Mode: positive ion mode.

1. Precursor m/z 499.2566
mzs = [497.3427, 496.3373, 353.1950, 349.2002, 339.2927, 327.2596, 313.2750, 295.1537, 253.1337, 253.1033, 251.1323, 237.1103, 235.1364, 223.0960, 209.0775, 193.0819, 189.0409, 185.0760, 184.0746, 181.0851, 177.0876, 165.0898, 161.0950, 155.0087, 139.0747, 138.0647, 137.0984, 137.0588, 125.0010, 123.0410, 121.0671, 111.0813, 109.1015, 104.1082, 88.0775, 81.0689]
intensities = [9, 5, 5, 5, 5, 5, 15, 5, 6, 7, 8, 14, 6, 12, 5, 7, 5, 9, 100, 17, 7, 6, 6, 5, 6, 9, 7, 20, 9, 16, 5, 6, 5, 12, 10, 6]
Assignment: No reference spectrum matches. No formula scored well. Fragments with one fitting formula: 104.1082 C5H14NO+, 88.0775 C4H10NO+. Retention 6.5 min.

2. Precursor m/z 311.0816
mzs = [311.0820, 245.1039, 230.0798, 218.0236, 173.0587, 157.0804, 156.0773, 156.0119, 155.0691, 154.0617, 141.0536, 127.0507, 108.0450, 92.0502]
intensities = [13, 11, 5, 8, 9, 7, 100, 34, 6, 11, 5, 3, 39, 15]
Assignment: Likely Sulfadimethoxine, COc1cc(NS(=O)(=O)c2ccc(N)cc2)nc(OC)n1 (C12H14N4O4S, [M+H]+). Likely class: Benzene and substituted derivatives. Estimated probability 0.79. Retention 3.9 min.
Peak formulas, by exact mass: 311.0820 = C12H15N4O4S+ (precursor); 245.1039 = C12H13N4O2+ (H2O2S lost); 218.0236 = C6H8N3O4S+ (*S(=O)(=O)Nc1cc(OC)nc(OC)n1); 156.0773 = C6H10N3O2+ (*Nc1cc(OC)nc(OC)n1); 156.0119 = C6H6NO2S+ (*S(=O)(=O)c1ccc(N)cc1); 154.0617 = C6H8N3O2+ (*Nc1cc(OC)nc(OC)n1); 108.0450 = C6H6NO+; 92.0502 = C6H6N+ (*c1ccc(N)cc1)
Candidates for C12H14N4O4S [M+H]+, with the chance of each: Sulfadimethoxine, COc1cc(NS(=O)(=O)c2ccc(N)cc2)nc(OC)n1, p=0.79; sulphamoprine, COc1cc(OC)nc(NS(=O)(=O)c2ccc(N)cc2)n1, p=0.09; Sulfadoxine, COc1ncnc(NS(=O)(=O)c2ccc(N)cc2)c1OC, p=0.05; other, p=0.07

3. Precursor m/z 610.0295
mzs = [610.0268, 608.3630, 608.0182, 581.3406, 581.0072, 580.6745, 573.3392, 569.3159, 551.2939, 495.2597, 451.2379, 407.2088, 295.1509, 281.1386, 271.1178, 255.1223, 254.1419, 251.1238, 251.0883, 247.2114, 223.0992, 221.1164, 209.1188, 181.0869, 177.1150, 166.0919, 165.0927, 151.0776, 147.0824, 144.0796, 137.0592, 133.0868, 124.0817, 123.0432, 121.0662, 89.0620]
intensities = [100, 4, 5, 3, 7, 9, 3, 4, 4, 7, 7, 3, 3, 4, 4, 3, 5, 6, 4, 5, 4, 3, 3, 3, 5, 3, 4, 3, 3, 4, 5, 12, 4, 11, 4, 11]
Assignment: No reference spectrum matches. No formula scored well. Fragments with one fitting formula: 151.0776 C9H11O2+. Retention 6.8 min.

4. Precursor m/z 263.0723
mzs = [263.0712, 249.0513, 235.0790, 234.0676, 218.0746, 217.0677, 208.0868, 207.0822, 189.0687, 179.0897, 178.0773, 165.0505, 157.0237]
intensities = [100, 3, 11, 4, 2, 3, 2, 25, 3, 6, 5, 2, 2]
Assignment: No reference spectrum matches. No formula scored well. Precursor loses CO to 235.0790, CH2O2 to 217.0677. Retention 5.6 min.

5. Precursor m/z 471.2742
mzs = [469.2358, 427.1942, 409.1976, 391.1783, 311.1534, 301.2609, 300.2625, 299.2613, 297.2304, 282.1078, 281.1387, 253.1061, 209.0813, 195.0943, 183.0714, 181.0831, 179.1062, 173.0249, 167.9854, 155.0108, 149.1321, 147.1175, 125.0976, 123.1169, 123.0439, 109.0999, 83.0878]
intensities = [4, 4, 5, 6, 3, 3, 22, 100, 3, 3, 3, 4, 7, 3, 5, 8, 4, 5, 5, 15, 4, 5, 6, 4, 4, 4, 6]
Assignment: Likely the lipid LPG 15:0 (C21H43O9P, [M+H]+). This scan alone may not settle the call. Estimated probability 0.71. Retention 6.3 min.
Peak formulas, by exact mass: 299.2613 = C18H35O3+; 155.0108 = C3H8O5P+; 147.1175 = C11H15+; 125.0976 = C8H13O+; 123.1169 = C9H15+

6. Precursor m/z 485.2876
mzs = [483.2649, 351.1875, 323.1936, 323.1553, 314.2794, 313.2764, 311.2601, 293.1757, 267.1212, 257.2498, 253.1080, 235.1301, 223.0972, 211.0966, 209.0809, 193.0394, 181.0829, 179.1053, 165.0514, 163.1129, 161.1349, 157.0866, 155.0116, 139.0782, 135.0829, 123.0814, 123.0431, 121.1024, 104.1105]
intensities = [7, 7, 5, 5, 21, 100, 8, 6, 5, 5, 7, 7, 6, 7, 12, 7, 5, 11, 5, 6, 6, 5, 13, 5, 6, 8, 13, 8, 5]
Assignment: Likely the lipid LPG 16:0 (C22H45O9P, [M+H]+). Estimated probability 0.76. Retention 6.6 min.
Peak formulas, by exact mass: 313.2764 = C19H37O3+; 311.2601 = C19H35O3+; 257.2498 = C16H33O2+; 253.1080 = C13H17O5+; 223.0972 = C12H15O4+; 211.0966 = C11H15O4+; 163.1129 = C11H15O+; 157.0866 = C8H13O3+; 155.0116 = C3H8O5P+; 123.0814 = C8H11O+; 121.1024 = C9H13+

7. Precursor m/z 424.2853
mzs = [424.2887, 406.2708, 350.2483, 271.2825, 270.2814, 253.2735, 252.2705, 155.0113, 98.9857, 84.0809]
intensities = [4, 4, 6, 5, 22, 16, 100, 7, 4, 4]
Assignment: Ion C20H43NO6P+, likely [M+H]+ of C20H42NO6P; structure open. Likely class: Glycerophospholipids. Estimated probability 0.89. Retention 6.2 min.
Peak formulas, by exact mass: 424.2887 = C20H43NO6P+ (precursor); 350.2483 = C17H37NO4P+ (C3H6O2 lost); 270.2814 = C17H36NO+; 252.2705 = C17H34N+; 155.0113 = C3H8O5P+

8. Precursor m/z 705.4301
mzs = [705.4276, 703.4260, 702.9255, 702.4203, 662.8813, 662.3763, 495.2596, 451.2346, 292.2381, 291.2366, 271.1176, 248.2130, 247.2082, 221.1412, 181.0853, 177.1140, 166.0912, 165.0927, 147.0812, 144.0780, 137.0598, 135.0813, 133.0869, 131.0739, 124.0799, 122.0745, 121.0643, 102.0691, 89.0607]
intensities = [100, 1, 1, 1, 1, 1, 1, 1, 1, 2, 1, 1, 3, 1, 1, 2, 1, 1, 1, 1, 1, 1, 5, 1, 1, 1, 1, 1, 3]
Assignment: Ion formula probably C32H65O16+. This scan alone may not settle the call. Estimated probability 0.74. Retention 6.9 min.
Peak formulas, by exact mass: 271.1176 = C13H19O6+; 247.2082 = C17H27O+; 221.1412 = C10H21O5+; 177.1140 = C8H17O4+; 165.0927 = C10H13O2+; 147.0812 = C10H11O+; 135.0813 = C9H11O+; 133.0869 = C6H13O3+; 89.0607 = C4H9O2+
Candidates for C32H66O17 [M+H-H2O]+, with the chance of each: HO-PEG16-OH, OCCOCCOCCOCCOCCOCCOCCOCCOCCOCCOCCOCCOCCOCCOCCOCCO, p=0.30; other, p=0.70

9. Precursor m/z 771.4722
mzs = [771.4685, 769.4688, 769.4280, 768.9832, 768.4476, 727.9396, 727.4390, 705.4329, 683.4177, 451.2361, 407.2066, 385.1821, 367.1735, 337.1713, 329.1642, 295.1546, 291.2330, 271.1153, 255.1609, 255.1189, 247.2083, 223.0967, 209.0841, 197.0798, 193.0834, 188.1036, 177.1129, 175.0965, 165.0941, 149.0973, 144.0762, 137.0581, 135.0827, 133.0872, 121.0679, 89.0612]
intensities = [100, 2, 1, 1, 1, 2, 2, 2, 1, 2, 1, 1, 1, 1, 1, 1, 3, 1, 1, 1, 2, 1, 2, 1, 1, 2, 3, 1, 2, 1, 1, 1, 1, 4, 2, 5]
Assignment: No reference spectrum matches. No formula scored well. Fragments with one fitting formula: 89.0612 C4H9O2+. Often a marker: 89.0612 (polyethylene glycol unit); isomers are possible. Retention 6.9 min.

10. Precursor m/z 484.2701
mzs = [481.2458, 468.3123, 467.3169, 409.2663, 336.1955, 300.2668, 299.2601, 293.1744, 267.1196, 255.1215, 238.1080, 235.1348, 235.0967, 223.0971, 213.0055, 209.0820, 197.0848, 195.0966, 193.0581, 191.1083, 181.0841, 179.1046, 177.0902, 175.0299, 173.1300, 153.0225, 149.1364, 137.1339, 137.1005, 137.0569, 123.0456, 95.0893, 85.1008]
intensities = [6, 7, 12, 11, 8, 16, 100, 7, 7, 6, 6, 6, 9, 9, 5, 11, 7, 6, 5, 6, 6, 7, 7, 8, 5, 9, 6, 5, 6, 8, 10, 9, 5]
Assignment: Ion formula probably C21H43NO9P+. This scan alone may not settle the call. Estimated probability 0.74. Retention 5.8 min.
Peak formulas, by exact mass: 336.1955 = C15H31NO5P+; 299.2601 = C18H35O3+; 238.1080 = C12H16NO4+; 235.0967 = C13H15O4+; 223.0971 = C12H15O4+; 191.1083 = C12H15O2+; 137.1339 = C10H17+; 85.1008 = C6H13+

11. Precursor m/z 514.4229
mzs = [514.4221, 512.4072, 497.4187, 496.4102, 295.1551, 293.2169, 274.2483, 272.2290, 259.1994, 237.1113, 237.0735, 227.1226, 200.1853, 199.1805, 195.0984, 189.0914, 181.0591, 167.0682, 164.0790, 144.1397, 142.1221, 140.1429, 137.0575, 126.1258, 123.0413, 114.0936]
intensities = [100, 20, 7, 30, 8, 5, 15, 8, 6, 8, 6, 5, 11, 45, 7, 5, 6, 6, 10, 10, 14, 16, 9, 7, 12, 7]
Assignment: Ion formula probably C28H56N3O5+. This scan alone may not settle the call. Retention 4.5 min.

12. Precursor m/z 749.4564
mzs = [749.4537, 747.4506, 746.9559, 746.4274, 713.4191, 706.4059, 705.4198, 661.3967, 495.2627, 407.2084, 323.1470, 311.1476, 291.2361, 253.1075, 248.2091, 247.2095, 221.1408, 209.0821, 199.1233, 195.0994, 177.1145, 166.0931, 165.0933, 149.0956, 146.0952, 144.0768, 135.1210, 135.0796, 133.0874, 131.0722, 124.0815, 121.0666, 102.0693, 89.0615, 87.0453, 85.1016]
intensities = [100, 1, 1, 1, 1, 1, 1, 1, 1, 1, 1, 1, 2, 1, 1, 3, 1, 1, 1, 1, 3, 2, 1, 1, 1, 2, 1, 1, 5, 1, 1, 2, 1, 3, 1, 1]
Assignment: Ion formula probably C34H69O17+. This scan alone may not settle the call. Estimated probability 0.70. Retention 6.9 min.
Peak formulas, by exact mass: 749.4537 = C34H69O17+ (precursor); 407.2084 = C22H31O7+; 323.1470 = C24H19O+; 291.2361 = C19H31O2+; 253.1075 = C13H17O5+; 221.1408 = C10H21O5+; 177.1145 = C8H17O4+; 165.0933 = C10H13O2+; 133.0874 = C6H13O3+; 131.0722 = C6H11O3+; 89.0615 = C4H9O2+; 87.0453 = C4H7O2+; 85.1016 = C6H13+
Candidates for C34H70O18 [M+H-H2O]+, with the chance of each: HO-PEG17-OH, OCCOCCOCCOCCOCCOCCOCCOCCOCCOCCOCCOCCOCCOCCOCCOCCOCCO, p=0.30; other, p=0.70

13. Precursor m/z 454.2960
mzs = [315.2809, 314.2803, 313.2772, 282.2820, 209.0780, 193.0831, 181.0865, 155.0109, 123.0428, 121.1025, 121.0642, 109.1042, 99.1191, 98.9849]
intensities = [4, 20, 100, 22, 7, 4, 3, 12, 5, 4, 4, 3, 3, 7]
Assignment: Likely the lipid LPE 16:0 (C21H44NO7P, [M+H]+). Estimated probability 0.80. Retention 6.4 min.
Peak formulas, by exact mass: 313.2772 = C19H37O3+; 282.2820 = C18H36NO+; 155.0109 = C3H8O5P+; 98.9849 = H4O4P+

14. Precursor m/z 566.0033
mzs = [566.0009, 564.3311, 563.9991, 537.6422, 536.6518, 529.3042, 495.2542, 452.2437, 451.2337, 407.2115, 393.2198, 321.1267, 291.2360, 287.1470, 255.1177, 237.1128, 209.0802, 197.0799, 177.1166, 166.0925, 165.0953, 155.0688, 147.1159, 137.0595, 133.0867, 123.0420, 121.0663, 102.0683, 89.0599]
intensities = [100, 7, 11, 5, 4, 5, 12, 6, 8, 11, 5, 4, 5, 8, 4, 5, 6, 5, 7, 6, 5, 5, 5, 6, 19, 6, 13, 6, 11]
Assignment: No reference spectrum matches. No formula scored well. Fragments with one fitting formula: 89.0599 C4H9O2+. Often a marker: 89.0599 (polyethylene glycol unit); isomers are possible. Retention 6.8 min.

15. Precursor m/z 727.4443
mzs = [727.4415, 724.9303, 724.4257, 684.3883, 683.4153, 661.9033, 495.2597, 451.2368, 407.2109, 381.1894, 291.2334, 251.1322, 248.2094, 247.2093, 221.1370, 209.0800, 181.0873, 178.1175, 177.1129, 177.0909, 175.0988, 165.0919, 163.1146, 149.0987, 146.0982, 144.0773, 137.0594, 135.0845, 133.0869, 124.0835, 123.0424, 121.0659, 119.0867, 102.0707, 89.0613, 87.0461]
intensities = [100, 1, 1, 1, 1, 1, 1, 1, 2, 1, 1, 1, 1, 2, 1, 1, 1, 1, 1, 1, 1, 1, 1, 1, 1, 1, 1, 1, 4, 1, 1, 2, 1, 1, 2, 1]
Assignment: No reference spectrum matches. No formula scored well. Fragments with one fitting formula: 146.0982 C10H12N+, 119.0867 C9H11+, 89.0613 C4H9O2+. Often a marker: 89.0613 (polyethylene glycol unit); isomers are possible. Retention 6.9 min.

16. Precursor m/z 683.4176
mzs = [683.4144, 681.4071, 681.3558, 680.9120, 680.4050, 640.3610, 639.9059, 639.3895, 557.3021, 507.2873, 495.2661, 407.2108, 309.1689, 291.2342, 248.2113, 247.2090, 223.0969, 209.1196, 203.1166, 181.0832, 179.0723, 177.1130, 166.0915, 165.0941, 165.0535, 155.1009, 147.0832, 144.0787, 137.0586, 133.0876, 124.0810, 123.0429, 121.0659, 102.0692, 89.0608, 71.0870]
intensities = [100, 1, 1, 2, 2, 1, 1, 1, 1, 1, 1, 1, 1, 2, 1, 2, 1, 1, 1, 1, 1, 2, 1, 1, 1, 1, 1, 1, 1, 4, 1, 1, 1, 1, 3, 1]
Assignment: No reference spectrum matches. No formula scored well. Fragments with one fitting formula: 89.0608 C4H9O2+, 71.0870 C5H11+. Often a marker: 89.0608 (polyethylene glycol unit); isomers are possible. Retention 6.9 min.

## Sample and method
Organism: Ceratotherium simum simum
Acquired on: maXis
Preparation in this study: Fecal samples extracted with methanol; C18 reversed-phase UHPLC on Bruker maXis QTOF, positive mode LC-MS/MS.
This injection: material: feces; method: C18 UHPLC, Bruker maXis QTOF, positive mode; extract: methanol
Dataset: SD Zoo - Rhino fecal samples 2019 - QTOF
